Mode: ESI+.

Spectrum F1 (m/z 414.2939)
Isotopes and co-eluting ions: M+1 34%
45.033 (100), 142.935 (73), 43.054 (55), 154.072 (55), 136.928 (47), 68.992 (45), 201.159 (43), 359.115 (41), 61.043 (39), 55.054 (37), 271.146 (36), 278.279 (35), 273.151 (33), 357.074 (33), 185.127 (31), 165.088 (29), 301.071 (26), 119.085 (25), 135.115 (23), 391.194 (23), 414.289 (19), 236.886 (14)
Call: Low-mass fragments fit 55.054 C4H7+, 45.033 C2H5O+, 43.054 C3H7+. No formula scored well. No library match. Observed at 13.8 min. Energy setting: 20.

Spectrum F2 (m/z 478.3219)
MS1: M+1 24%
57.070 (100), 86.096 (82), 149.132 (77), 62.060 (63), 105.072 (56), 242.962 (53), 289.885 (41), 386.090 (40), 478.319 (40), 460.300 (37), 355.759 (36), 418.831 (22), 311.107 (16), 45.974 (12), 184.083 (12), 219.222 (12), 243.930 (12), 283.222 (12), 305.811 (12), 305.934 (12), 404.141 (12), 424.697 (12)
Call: Low-mass fragments fit 86.096 C5H12N+, 62.060 C2H8NO+, 57.070 C4H9+. No formula scored well. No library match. Observed at 13.8 min. Energy setting: 20.

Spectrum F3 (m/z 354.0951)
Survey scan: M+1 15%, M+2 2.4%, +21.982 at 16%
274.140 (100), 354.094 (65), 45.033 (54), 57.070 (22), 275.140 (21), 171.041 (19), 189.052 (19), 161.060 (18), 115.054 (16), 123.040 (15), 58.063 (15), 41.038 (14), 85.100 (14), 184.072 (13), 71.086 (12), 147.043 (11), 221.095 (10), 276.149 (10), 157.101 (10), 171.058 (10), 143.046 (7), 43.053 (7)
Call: Precursor loses SO3 to 274.140. Low-mass fragments fit 157.101 C12H13+, 85.100 C6H13+, 71.086 C5H11+, 58.063 C3H8N+, 57.070 C4H9+, 45.033 C2H5O+, 43.053 C3H7+, 41.038 C3H5+. Candidate ion formulas, none certain: C11H20N3O8S+ (score 0.27, explains 87%). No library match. Observed at 13.8 min. Energy setting: 20.

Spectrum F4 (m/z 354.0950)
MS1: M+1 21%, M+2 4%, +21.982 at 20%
274.139 (100, C16H20NO3+ (loss of SO3)), 189.052 (43, C11H9O3+), 354.095 (42, C16H20NO6S+ precursor), 45.033 (35, C2H5O+), 84.079 (22, C5H10N+), 132.055 (17), 143.048 (15, C10H7O+), 115.051 (11), 133.062 (11, C9H9O+), 91.052 (11, C7H7+), 61.039 (9), 237.980 (9), 162.061 (9), 335.215 (8), 257.152 (8), 149.050 (8), 173.056 (8), 276.157 (7), 159.043 (7, C10H7O2+), 200.037 (7, C8H10NO3S+), 269.717 (7), 287.023 (6)
Call: Ion C16H20NO6S+, likely [M+H]+ of C16H19NO6S; structure open. A better scan would help confirm this. Estimated probability 0.88. Observed at 13.8 min. Energy setting: 20.

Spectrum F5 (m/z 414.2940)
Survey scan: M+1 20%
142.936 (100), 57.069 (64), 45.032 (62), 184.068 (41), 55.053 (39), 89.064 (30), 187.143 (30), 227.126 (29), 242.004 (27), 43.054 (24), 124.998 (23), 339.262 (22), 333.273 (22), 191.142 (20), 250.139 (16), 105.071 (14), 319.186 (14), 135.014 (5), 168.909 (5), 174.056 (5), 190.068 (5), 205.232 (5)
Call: Precursor loses C2H5NO2 to 339.262. Low-mass fragments fit 57.069 C4H9+, 55.053 C4H7+, 45.032 C2H5O+, 43.054 C3H7+. No formula scored well. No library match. Observed at 13.8 min. Energy setting: 20.

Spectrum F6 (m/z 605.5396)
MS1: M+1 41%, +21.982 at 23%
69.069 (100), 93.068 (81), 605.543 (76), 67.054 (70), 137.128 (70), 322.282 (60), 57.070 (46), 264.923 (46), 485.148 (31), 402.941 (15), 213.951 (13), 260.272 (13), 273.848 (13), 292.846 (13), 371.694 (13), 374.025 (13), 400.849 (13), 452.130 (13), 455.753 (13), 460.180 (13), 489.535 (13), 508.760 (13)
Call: Composition C39H73O4+; not identified further. A better scan would help confirm this. Observed at 13.8 min. Energy setting: 20.

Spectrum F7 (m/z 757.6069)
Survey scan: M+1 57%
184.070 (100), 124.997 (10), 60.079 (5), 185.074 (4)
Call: Composition C43H86N2O6P+; not identified further. Observed at 13.8 min. Energy setting: 20.

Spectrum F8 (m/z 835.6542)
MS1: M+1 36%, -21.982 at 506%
184.070 (100), 835.655 (59, C47H93N2NaO6P+ precursor), 834.073 (46), 652.593 (38), 654.604 (31), 650.585 (31), 652.565 (27), 676.293 (27), 653.598 (26), 650.543 (23, C36H77NO6P+), 146.979 (22), 213.112 (22), 378.759 (18), 337.234 (18), 631.554 (17), 651.567 (17), 808.117 (16), 833.574 (16), 727.562 (16, C39H81N2NaO6P+), 132.043 (15, C8H6NO+), 779.599 (15, C43H85N2NaO6P+ (loss of C4H8)), 833.602 (11)
Call: Ion formula probably C47H93N2NaO6P+. A better scan would help confirm this. Estimated probability 0.75. Observed at 13.8 min. Energy setting: 20.

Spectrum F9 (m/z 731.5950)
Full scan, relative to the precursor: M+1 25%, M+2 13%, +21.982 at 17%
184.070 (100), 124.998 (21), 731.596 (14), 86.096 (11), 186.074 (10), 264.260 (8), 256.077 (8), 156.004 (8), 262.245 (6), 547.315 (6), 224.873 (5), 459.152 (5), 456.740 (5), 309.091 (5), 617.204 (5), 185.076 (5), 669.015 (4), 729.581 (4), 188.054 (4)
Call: Ion formula probably C41H84N2O6P+. Observed at 13.8 min. Energy setting: 20.

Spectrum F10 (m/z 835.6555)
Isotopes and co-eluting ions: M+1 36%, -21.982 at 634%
835.656 (100, C47H93N2NaO6P+ precursor), 653.598 (65), 833.635 (54), 652.588 (46), 653.545 (39), 777.609 (39, C45H87NaO6P+ (loss of C2H6N2)), 650.499 (37), 85.100 (36, C6H13+), 111.079 (33), 146.984 (33, C4H4O4P+), 776.583 (31, C44H84NNaO6P+ (loss of C3H9N)), 650.575 (28), 813.578 (26), 382.913 (24), 700.037 (23), 833.587 (23), 651.528 (21), 599.299 (20), 185.087 (19, C6H14N2NaO3+), 472.828 (19), 624.307 (19), 630.609 (19)
Call: A weak lead: SM 42:2;O2, C47H93N2O6P, [M+Na]+. A better scan would help confirm this. Estimated probability 0.69. Observed at 13.8 min. Energy setting: 20.

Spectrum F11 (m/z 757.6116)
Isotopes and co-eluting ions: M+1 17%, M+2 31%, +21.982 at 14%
184.070 (100, C5H15NO4P+), 185.073 (4), 124.997 (4)
Call: Ion C43H86N2O6P+, likely [M+H]+ of C43H85N2O6P; structure open. Estimated probability 0.89. Observed at 13.8 min. Energy setting: 20.

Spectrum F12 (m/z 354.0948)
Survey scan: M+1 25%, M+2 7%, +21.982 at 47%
45.033 (100, C2H5O+), 274.141 (88, C16H20NO3+ (loss of SO3)), 354.096 (86, C16H20NO6S+ precursor), 57.068 (61, C4H9+), 189.050 (57), 275.141 (49), 115.052 (45, C9H7+), 143.046 (45), 147.040 (39), 85.100 (32, C6H13+), 42.034 (29, C2H4N+), 173.060 (29, C11H9O2+), 165.086 (25), 74.095 (24, C4H12N+), 243.116 (24), 123.042 (23, C7H7O2+), 84.079 (21, C5H10N+), 137.082 (20), 171.043 (19, C11H7O2+), 56.050 (19, C3H6N+), 131.046 (18), 190.057 (18)
Call: Ion C16H20NO6S+, likely [M+H]+ of C16H19NO6S; structure open. A better scan would help confirm this. Estimated probability 0.88. Observed at 13.8 min. Energy setting: 20.

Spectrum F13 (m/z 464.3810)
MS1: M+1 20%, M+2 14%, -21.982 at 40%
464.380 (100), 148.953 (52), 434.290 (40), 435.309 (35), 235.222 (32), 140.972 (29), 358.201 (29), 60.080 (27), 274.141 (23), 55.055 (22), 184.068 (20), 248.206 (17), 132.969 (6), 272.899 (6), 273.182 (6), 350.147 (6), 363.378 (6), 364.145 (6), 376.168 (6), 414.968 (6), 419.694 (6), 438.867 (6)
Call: Low-mass fragments fit 60.080 C3H10N+, 55.055 C4H7+. No formula scored well. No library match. Observed at 13.8 min. Energy setting: 20.

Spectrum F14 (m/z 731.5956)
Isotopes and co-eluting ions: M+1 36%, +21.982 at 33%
184.071 (100, C5H15NO4P+), 169.962 (10), 60.043 (10, C2H6NO+), 202.085 (9), 172.108 (8), 256.072 (7), 329.254 (6), 482.984 (6), 204.083 (6), 366.133 (6), 174.936 (5), 606.616 (5, C40H80NO2+), 185.073 (5), 660.321 (5), 729.580 (5), 265.270 (4), 580.979 (4)
Call: Ion formula probably C41H84N2O6P+. Estimated probability 0.69. Observed at 13.8 min. Energy setting: 20.

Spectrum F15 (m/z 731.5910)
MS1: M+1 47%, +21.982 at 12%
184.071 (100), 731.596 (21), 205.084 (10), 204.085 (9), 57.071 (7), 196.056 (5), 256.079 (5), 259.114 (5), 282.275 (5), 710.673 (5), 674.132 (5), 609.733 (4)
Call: Ion formula probably C41H82N2O6P+. What was isolated is the M+2 isotope of that ion. Estimated probability 0.51. Observed at 13.8 min. Energy setting: 20.

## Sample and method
Organism: Homo sapiens
Mass spectrometer: Bruker TIMS tof MS
Extract: untreated raw urine
Material: urine
This injection: chromatography: Reversed phase; Bruker Intensity Solo 1.8 C18-2 (2.1 × 100 mm 1.8 μm 90 Å); sample source: Urine; factor: Metabolite peak Area
Data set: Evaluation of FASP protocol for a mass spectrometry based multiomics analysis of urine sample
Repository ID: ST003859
